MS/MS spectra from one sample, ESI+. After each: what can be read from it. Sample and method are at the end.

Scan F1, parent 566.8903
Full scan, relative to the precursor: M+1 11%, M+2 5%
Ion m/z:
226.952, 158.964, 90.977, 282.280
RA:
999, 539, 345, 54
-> Likely salt cluster ion: C8O8F12Na5+. Retention time: 18.3 min. Energy setting: 27.5.

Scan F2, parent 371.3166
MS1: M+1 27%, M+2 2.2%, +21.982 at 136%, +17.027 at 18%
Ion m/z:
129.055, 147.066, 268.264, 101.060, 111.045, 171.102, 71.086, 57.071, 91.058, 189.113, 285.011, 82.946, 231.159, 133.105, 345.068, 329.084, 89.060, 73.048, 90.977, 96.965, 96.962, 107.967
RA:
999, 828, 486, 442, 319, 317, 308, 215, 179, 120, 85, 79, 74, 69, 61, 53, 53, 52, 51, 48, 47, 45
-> Tentatively Di(2-ethylhexyl) adipate, CCCCC(CC)COC(=O)CCCCC(=O)OCC(CC)CCCC (C22H42O4, [M+H]+). Retention time: 18.3 min. Energy setting: 27.5.
Possible structures for C22H42O4 [M+H]+ (probability): Di(2-ethylhexyl) adipate, CCCCC(CC)COC(=O)CCCCC(=O)OCC(CC)CCCC: 67% | Dioctyl adipate, CCCCCCCCOC(=O)CCCCC(=O)OCCCCCCCC: 8% | not listed: 25%
Annotated peaks: m/z 57.071 C4H9+ | m/z 71.086 C5H11+ | m/z 101.060 C5H9O2+ | m/z 111.045 C6H7O2+ | m/z 129.055 C6H9O3+ | m/z 147.066 C6H11O4+ | m/z 171.102 C9H15O3+ | m/z 189.113 C9H17O4+ | m/z 231.159 C12H23O4+

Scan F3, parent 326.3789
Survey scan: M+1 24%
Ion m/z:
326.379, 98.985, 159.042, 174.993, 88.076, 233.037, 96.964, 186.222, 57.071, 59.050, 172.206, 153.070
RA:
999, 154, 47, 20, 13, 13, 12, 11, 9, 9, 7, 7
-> Ion formula probably C22H48N+. Retention time: 18.2 min. Energy setting: 27.5.

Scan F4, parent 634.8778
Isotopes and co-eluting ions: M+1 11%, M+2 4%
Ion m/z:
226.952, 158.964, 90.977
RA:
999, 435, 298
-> Likely inorganic or metal-containing ion. Retention time: 18.2 min. Energy setting: 27.5.

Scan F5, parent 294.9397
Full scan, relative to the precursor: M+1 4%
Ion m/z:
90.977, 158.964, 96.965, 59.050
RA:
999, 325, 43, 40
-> Likely inorganic or metal-containing ion. Retention time: 18.2 min. Energy setting: 27.5.

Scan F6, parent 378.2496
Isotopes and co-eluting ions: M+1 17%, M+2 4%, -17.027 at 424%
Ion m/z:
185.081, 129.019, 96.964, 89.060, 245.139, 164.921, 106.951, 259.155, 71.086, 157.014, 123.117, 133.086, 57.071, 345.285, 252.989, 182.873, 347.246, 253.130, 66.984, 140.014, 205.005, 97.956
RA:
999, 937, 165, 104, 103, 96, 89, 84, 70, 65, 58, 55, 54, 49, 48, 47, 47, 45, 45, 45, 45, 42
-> Likely Tributyl citrate, CCCCOC(=O)CC(O)(CC(=O)OCCCC)C(=O)OCCCC (C18H32O7, [M+NH4]+). Likely class: Carboxylic acids and derivatives. Retention time: 18.2 min. Energy setting: 27.5.
Possible structures for C18H32O7 [M+NH4]+ (probability): Tributyl citrate, CCCCOC(=O)CC(O)(CC(=O)OCCCC)C(=O)OCCCC: 71% | tris(2-methylpropyl) 2-hydroxypropane-1,2,3-tricarboxylate, CC(C)COC(=O)CC(O)(CC(=O)OCC(C)C)C(=O)OCC(C)C: 5% | dibutyl 2-(1-butylperoxyethenyl)-2-hydroxybutanedioate, C=C(OOCCCC)C(O)(CC(=O)OCCCC)C(=O)OCCCC: 3% | not listed: 21%
Annotated peaks: m/z 57.071 C4H9+ from *CCCC | m/z 71.086 C5H11+ | m/z 89.060 C4H9O2+ | m/z 123.117 C9H15+ | m/z 129.019 C5H5O4+ | m/z 133.086 C6H13O3+ | m/z 157.014 C6H5O5+ | m/z 185.081 C9H13O4+ | m/z 245.139 C12H21O5+ from *C(O)(CC(=O)OCCCC)C(=O)OCCCC | m/z 259.155 C13H23O5+

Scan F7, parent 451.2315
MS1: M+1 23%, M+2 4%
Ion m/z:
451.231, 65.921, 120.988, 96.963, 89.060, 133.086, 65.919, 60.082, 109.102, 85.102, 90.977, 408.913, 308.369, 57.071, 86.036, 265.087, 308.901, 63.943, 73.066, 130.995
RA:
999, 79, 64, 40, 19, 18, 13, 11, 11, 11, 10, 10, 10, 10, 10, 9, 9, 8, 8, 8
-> The ion is C22H36NaO8+. Another ion of the same compound would help confirm this. Retention time: 18.2 min. Energy setting: 27.5.

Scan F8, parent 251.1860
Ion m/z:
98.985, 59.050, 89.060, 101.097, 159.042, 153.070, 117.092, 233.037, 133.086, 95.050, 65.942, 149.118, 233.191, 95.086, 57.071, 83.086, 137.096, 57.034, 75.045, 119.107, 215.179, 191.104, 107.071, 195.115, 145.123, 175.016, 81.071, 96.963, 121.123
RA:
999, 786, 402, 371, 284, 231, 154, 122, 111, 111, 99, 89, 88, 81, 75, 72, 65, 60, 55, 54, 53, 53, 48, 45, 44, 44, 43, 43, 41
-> Ion C12H27O5+, likely [M+H]+ of C12H26O5; structure open. The spectrum may be mixed. Retention time: 18.3 min. Energy setting: 27.5.
Annotated peaks: m/z 57.034 C3H5O+ | m/z 57.071 C4H9+ | m/z 59.050 C3H7O+ | m/z 75.045 C3H7O2+ | m/z 81.071 C6H9+ | m/z 83.086 C6H11+ | m/z 89.060 C4H9O2+ | m/z 95.050 C6H7O+ | m/z 95.086 C7H11+ | m/z 101.097 C6H13O+ | m/z 107.071 C4H11O3+ | m/z 117.092 C6H13O2+ | m/z 119.107 C6H15O2+ | m/z 133.086 C6H13O3+ | m/z 137.096 C9H13O+ | m/z 145.123 C8H17O2+ | m/z 149.118 C7H17O3+

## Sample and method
Organism or sample type: Homo sapiens
Instrument: Thermo Q Exactive Orbitrap
Preparation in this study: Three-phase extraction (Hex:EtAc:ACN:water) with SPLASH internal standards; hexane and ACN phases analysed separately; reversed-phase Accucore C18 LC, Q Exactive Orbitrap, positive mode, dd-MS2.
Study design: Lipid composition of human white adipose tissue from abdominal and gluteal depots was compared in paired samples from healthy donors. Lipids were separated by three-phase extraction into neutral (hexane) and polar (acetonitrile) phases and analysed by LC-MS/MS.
Sample metadata: extract: acetonitrile phase (polar lipids); material: adipose tissue; clinical group: healthy; chromatography: Reversed phase; Thermo Accucore C18 (150 x 2.1mm,2.6um)
Data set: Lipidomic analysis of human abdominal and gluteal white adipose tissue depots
